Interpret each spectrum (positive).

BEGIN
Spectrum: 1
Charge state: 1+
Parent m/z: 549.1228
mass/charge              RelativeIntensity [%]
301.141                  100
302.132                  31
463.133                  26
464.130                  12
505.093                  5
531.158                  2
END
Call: Ion formula probably C25H25O14+. A better scan would help confirm this. It comes off at 3053 s. Energy setting: 35.

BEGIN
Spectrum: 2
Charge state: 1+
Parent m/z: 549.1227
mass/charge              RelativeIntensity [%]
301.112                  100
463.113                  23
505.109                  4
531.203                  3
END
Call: Ion formula probably C25H25O14+. A better scan would help confirm this. It comes off at 3055 s. Energy setting: 35.

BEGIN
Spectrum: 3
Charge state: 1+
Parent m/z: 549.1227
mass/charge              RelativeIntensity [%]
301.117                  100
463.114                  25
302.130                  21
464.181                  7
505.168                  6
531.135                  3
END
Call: Ion formula probably C25H25O14+. A better scan would help confirm this. Much of the strong signal is not assigned to this ion. It comes off at 3055 s. Energy setting: 35.

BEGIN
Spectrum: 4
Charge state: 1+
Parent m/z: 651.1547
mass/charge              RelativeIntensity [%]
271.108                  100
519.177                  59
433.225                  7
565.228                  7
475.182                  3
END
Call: Ion formula C29H31O17+; adduct and structure open. A better scan would help confirm this. Much of the strong signal is not assigned to this ion. It comes off at 3056 s. Energy setting: 35.

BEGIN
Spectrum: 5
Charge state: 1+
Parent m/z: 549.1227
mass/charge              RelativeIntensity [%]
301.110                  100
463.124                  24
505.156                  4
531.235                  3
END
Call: Ion formula probably C25H25O14+. A better scan would help confirm this. It comes off at 3056 s. Energy setting: 35.

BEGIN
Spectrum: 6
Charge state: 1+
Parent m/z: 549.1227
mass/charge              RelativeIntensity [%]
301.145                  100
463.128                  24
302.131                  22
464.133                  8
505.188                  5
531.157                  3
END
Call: Ion formula probably C25H25O14+. A better scan would help confirm this. It comes off at 3057 s. Energy setting: 35.

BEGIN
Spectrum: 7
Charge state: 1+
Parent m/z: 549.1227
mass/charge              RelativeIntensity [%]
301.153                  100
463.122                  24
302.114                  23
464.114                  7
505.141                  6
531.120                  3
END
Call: Ion formula probably C25H25O14+. A better scan would help confirm this. Much of the strong signal is not assigned to this ion. It comes off at 3058 s. Energy setting: 35.

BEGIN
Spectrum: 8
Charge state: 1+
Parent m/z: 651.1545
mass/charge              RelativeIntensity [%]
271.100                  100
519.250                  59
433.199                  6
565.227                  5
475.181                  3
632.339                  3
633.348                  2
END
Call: Ion formula C29H31O17+; adduct and structure open. A better scan would help confirm this. It comes off at 3059 s. Energy setting: 35.

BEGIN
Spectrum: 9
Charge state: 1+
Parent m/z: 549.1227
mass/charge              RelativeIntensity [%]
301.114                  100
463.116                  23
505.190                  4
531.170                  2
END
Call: Ion formula probably C25H25O14+. A better scan would help confirm this. It comes off at 3060 s. Energy setting: 35.

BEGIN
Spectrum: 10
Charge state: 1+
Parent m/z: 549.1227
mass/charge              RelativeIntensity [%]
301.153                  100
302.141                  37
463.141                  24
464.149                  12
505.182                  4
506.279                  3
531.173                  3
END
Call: Ion formula probably C25H25O14+. A better scan would help confirm this. Much of the strong signal is not assigned to this ion. It comes off at 3060 s. Energy setting: 35.

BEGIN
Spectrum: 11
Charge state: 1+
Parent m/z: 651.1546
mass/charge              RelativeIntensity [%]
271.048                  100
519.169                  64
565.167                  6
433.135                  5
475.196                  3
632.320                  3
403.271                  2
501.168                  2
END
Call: Ion formula C29H31O17+; adduct and structure open. A better scan would help confirm this. Much of the strong signal is not assigned to this ion. It comes off at 3061 s. Energy setting: 35.

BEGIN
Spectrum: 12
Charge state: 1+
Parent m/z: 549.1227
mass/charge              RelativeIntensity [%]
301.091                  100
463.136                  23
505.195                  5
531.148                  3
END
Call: Ion formula probably C25H25O14+. A better scan would help confirm this. Confidence 0.85. It comes off at 3062 s. Energy setting: 35.
Structure candidates, most likely first: Peonidin 3-(6''-malonyl-glucoside), COc1cc(-c2[o+]c3cc(O)cc(O)c3cc2OC2OC(COC(=O)CC(=O)O)C(O)C(O)C2O)ccc1O as [M]+ 0.12 | Luteolin 4'-methyl ether 7-(6''-malonylglucoside), COc1ccc(-c2cc(=O)c3c(O)cc(OC4OC(COC(=O)CC(=O)O)C(O)C(O)C4O)cc3o2)cc1O as [M+H]+ 0.04 | Chrysoeriol 7-O-(6''-malonyl-glucoside), COc1cc(-c2cc(=O)c3c(O)cc(OC4OC(COC(=O)CC(=O)O)C(O)C(O)C4O)cc3o2)ccc1O as [M+H]+ 0.04 | COc1c(OC2OC(COC(=O)CC(=O)O)C(O)C(O)C2O)cc2occ(-c3ccc(O)cc3)c(=O)c2c1O as [M+H]+ 0.03 | not listed 0.77
Fragment ions: 301.091 = C13H17O8+

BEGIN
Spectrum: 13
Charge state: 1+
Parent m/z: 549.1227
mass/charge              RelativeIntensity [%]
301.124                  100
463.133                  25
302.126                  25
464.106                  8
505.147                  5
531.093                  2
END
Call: Ion formula probably C25H25O14+. A better scan would help confirm this. It comes off at 3062 s. Energy setting: 35.

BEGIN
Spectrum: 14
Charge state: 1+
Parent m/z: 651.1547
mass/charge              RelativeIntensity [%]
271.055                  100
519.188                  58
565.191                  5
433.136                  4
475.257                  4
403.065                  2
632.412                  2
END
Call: Ion formula C29H31O17+; adduct and structure open. A better scan would help confirm this. Confidence 0.98. It comes off at 3062 s. Energy setting: 35.
Fragment ions: 519.188 = C26H31O11+ | 433.136 = C18H25O12+

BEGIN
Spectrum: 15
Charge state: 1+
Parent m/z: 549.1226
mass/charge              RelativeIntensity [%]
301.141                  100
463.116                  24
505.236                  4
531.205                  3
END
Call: Ion formula probably C25H25O14+. A better scan would help confirm this. It comes off at 3063 s. Energy setting: 35.

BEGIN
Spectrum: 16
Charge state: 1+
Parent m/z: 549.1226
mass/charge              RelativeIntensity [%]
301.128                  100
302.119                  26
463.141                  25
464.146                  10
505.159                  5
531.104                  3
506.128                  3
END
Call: Ion formula probably C25H25O14+. A better scan would help confirm this. It comes off at 3064 s. Energy setting: 35.

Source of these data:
Listed for the study as a whole: Petroselinum crispum, blank sample
Mass spectrometer: LTQ-FT (Thermo Fisher Scientific)
Sample: treatment: cultivation shelf grown, 34S labeled; cultivar: Paramount; tissue: shoot; organism: Petroselinum crispum
Project: LC-MS analysis of parsley
Accession: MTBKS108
